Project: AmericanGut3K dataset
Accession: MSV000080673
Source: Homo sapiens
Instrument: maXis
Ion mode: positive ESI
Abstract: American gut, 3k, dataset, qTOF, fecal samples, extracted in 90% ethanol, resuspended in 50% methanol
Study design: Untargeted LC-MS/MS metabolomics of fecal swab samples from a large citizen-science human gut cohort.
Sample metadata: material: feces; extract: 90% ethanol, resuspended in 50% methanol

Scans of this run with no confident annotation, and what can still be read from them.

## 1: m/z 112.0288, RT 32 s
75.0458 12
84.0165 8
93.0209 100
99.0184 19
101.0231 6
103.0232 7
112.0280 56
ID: Not annotated.

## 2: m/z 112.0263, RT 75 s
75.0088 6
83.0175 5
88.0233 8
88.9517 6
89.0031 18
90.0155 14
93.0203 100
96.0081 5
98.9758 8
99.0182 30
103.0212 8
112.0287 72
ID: Small ions: 99.0182 C3H3N2O2+, 96.0081 C4H2NO2+.

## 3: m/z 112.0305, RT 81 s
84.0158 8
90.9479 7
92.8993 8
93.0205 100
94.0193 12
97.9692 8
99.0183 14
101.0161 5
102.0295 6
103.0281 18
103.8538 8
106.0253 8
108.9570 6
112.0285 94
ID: Precursor loses H2O to 94.0193.

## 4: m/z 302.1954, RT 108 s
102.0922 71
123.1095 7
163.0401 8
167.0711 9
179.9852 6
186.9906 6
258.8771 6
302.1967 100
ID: Tentative composition C15H28NO5+. This scan alone may not settle the call.

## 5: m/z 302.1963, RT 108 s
81.0700 5 C6H9+
102.0913 33 C5H12NO+
123.1175 21 C9H15+
137.0943 4
174.9752 4
175.0266 3
201.1149 4 C13H15NO+•
202.1320 5
218.8759 4
221.1358 4
253.0970 4
258.2249 4
302.1967 100 C15H28NO5+ (precursor)
ID: [M+H]+ of C15H27NO5; best candidate, uncertain: CC1(C)CC(OC(=O)CCC(=O)O)CC(C)(C)N1CCO. This scan alone may not settle the call. Confidence 0.60.
Candidates for C15H27NO5 [M+H]+, with the chance of each: CC1(C)CC(OC(=O)CCC(=O)O)CC(C)(C)N1CCO, p=60%; CC1(C)CC(O)CC(C)(C)N1CCOC(=O)CCC(=O)O, p=4%; CCON1C(C)(C)CC(OC(=O)CCC(=O)O)CC1(C)C, p=3%; CC(O)N1C(C)(C)CC(OC(=O)CCC(=O)O)CC1(C)C, p=3%; something else, p=30%

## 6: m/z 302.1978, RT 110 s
89.0553 9
102.0911 44 C5H12NO+
103.0866 7
103.9830 5
123.1165 21 C9H15+
271.9153 7
302.1939 100 C15H28NO5+ (precursor)
ID: [M+H]+ of C15H27NO5; best candidate, uncertain: CC1(C)CC(OC(=O)CCC(=O)O)CC(C)(C)N1CCO. This scan alone may not settle the call. Confidence 0.54.
Candidates for C15H27NO5 [M+H]+, with the chance of each: CC1(C)CC(OC(=O)CCC(=O)O)CC(C)(C)N1CCO, p=54%; CC1(C)CC(O)CC(C)(C)N1CCOC(=O)CCC(=O)O, p=4%; CCON1C(C)(C)CC(OC(=O)CCC(=O)O)CC1(C)C, p=3%; CC(O)N1C(C)(C)CC(OC(=O)CCC(=O)O)CC1(C)C, p=3%; something else, p=36%

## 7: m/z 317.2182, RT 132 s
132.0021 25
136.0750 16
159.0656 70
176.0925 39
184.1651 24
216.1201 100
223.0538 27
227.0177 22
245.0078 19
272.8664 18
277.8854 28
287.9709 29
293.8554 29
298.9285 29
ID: Candidate ion formulas, none certain: C14H29N4O4+ (33% of fragment height).

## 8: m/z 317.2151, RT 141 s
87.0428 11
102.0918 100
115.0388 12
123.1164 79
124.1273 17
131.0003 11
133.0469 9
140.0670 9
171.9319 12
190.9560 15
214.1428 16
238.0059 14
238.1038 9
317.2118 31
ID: Tentative composition C16H30NO5+. The selected precursor is its M+1 isotope peak. Confidence 0.60.

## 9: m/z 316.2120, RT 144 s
81.0725 2
84.0822 5
102.0914 38 C5H12NO+
123.1150 17
128.1056 2
164.9849 2
167.0872 2
168.9772 2
281.0973 2
316.2132 100 C16H30NO5+ (precursor)
ID: Ion C16H30NO5+, likely [M+H]+ of C16H29NO5; structure open. This scan alone may not settle the call. Confidence 0.87.
Candidates for C16H29NO5 [M+H]+, with the chance of each: COC(=O)CCC(=O)OCCN1C(C)(C)CC(O)CC1(C)C, p=8%; CC1(C)CC(OC(=O)CCCC(=O)O)CC(C)(C)N1CCO (in silico), p=3%; COC(=O)CCC(=O)OC1CC(C)(C)N(CCO)C(C)(C)C1 (in silico), p=3%; something else, p=86%

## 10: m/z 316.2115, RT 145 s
81.0714 3
84.0810 3 C5H10N+
95.0844 2 C7H11+
102.0913 40 C5H12NO+
123.1200 4
124.1180 4
148.0078 2
182.0275 2
184.1722 3
220.1489 3
224.9389 3
239.1505 3
284.1974 2
316.2122 100 C16H30NO5+ (precursor)
ID: Tentative composition C16H30NO5+. Confidence 0.58.

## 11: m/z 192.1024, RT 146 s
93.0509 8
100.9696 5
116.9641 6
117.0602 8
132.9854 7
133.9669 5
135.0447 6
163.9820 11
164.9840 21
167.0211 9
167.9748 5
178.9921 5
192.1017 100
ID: Tentative composition C11H14NO2+. This scan alone may not settle the call.

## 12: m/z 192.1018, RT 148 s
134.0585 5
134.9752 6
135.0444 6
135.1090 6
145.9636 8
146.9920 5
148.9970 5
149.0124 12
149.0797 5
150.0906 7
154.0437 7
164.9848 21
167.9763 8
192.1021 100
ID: Tentative composition C11H14NO2+.

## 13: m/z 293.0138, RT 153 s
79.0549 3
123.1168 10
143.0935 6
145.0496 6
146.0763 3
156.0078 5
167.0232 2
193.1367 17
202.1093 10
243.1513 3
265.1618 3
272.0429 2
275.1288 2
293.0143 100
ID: The ion is C9H10N4NaO2S2+. This ion alone may not settle the call.

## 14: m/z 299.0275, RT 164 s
116.0279 11 C3H6N3S+
117.0709 6
120.0448 21 C7H6NO+
121.0481 9
136.0393 5 C7H6NO2+
143.0958 8
148.0500 27 C7H6N3O+
184.0054 60 C7H6NO3S+
185.9921 6
189.9308 7
216.1244 9
240.9943 6
297.2980 6
299.0273 100 C10H11N4O3S2+ (precursor)
ID: Ion C10H11N4O3S2+, likely [M+H]+ of C10H10N4O3S2; structure open. Confidence 0.75.
Candidates for C10H10N4O3S2 [M+H]+, with the chance of each: Cc1nnc(NS(=O)(=O)c2ccc(NC=O)cc2)s1 (in silico), p=13%; 4-[(5-methyl-1,3,4-thiadiazol-2-yl)sulfamoyl]benzamide, Cc1nnc(NS(=O)(=O)c2ccc(C(N)=O)cc2)s1, p=4%; something else, p=83%

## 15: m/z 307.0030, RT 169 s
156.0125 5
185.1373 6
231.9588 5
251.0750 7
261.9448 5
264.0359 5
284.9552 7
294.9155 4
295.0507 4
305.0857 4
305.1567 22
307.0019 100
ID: The ion is C10H9ClN4NaO2S+. This ion alone may not settle the call.

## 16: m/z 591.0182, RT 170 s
115.0375 7
166.9352 6 C2H5ClNaOS2+
238.0569 5
285.0209 9
287.0288 5
307.0029 100
307.1552 5
308.0065 12
308.9977 39
342.9736 6
435.8896 7
450.4449 7
505.0379 6
516.8964 7
ID: The ion is C20H18Cl2N8NaO4S2+. This scan alone may not settle the call. Confidence 0.95.

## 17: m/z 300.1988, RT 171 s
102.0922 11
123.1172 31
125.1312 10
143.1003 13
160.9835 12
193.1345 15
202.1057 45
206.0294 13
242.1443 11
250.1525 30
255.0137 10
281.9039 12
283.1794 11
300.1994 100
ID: Small ions: 125.1312 C9H17+, 123.1172 C9H15+.

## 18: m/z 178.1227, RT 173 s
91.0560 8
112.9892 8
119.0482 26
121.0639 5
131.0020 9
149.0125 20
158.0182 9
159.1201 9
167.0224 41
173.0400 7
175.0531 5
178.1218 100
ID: Tentative composition C11H16NO+.

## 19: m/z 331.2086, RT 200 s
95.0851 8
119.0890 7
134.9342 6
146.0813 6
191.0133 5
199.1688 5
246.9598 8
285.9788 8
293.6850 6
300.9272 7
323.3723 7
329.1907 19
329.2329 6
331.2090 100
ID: Small ions: 95.0851 C7H11+.

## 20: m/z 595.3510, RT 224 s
166.0918 11
183.0979 7 C5H15N2O5+
184.9930 6 C4HN4O5+
285.1586 7 C17H21N2O2+
343.1639 10 C19H23N2O4+
344.1717 20 C19H24N2O4+•
345.1804 57 C19H25N2O4+
346.1798 21 C23H24NO2+
470.2664 67
471.2715 14
472.2732 7
531.0655 6
593.3307 14
595.3518 100 C33H47N4O6+ (precursor)
ID: Tentative composition C33H47N4O6+. This scan alone may not settle the call. Confidence 0.73.

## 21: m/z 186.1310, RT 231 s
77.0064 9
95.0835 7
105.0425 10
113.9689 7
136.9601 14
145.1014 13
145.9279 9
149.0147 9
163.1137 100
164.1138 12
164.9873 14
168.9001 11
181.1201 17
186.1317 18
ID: Not annotated.

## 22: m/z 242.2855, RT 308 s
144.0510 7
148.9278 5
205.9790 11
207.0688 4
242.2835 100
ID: Tentative composition C16H36N+. This scan alone may not settle the call.

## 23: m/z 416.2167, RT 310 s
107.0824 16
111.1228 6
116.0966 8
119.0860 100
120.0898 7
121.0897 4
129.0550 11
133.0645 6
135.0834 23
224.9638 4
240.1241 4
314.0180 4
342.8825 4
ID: Small ions: 129.0550 C6H9O3+, 119.0860 C9H11+.

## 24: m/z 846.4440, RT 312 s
119.0862 23 C9H11+
135.0806 12 C9H11O+
281.1384 6 C15H21O5+
415.2118 25 C24H31O6+
416.2194 8 C27H30NO3+
432.2382 11 C24H34NO6+
437.1945 100 C26H29O6+
438.1988 11
ID: Tentative composition C48H64NO12+. This ion alone may not settle the call. Confidence 0.73.

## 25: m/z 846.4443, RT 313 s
119.0871 21
135.0800 5 C9H11O+
164.1504 4
206.0079 5
281.1371 4 C15H21O5+
415.2096 20 C24H31O6+
416.2140 7
432.2429 5 C17H38NO11+
437.1951 100 C26H29O6+
438.1919 19 C25H28NO6+
479.1172 6 C22H23O12+
674.9714 4
ID: Tentative composition C48H64NO12+. This ion alone may not settle the call. Confidence 0.74.

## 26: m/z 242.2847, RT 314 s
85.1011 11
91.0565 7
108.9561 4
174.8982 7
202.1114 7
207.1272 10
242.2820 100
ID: The ion is C16H36N+.

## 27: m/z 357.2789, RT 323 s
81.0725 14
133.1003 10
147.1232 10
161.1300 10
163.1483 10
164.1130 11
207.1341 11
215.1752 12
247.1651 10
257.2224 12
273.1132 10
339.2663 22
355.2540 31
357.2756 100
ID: Tentative composition C24H37O2+.

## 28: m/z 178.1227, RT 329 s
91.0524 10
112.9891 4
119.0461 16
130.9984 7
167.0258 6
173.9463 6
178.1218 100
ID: The ion is C11H16NO+.

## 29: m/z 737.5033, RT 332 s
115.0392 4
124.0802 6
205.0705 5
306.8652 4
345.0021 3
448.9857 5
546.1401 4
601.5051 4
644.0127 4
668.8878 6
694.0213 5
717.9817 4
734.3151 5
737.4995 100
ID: Tentative composition C36H74NaO13+. This ion alone may not settle the call.
